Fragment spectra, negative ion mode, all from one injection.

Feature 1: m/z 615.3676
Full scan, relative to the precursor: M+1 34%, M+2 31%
579.392=100(C33H55O8- loss of HCl) 91.975=63 403.359=37(C27H47O2-) 569.768=29 250.718=25 300.791=25 395.101=25
ID: Ion C33H56ClO8-, likely [M+Cl]- of C33H56O8; structure open. Another ion of the same compound would help confirm this. Estimated probability 0.83. Observed at 2.7 min. Collision energy 53.

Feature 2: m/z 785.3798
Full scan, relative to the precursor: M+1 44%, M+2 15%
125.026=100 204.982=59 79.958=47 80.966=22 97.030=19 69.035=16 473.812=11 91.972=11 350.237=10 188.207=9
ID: Unknown. Observed at 2.7 min. Collision energy 53.

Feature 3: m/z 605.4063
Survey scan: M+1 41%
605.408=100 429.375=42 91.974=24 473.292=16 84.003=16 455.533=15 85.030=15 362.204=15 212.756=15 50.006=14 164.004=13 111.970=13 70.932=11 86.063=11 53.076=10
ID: Precursor loses C6H8O6 to 429.375. Observed at 2.7 min. Collision energy 53.

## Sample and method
Organism: Rattus norvegicus
Mass spectrometer: Thermo Q Exactive Orbitrap
Sample: material: serum; time: 3 weeks treatment; treatment: vehicle (saline); health: chronic social isolation (depression model); group: Chronic social isolation
Project: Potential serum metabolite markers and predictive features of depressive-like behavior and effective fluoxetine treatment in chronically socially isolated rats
